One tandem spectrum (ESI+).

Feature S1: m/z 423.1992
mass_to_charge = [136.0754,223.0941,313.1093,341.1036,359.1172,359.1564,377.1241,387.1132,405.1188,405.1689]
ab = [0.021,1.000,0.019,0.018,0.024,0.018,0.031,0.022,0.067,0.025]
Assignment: Best ion formula, uncertain: C20H32NaO8+. It comes off at 3.2 min.
Peak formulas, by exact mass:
  223.0941 = C10H16NaO4+

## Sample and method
Source given for the study: environmental samples
Instrument: Q Exactive
Preparation in this study: DOM solid-phase extracted on PPL cartridges, eluted with methanol; LC-MS on Q Exactive.
Study design: Non-targeted metabolomics of dissolved organic matter extracted from seawater of a Patagonian fjord. Samples were taken at several stations and depths.
Extract: PPL solid-phase extraction, methanol
Material: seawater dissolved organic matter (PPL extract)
Setting: water depth 12 m
Dataset: DOM - Patagonia Fjord
Tags: DOM, non-targted metabolomics, Sea water, Patagonia
Repository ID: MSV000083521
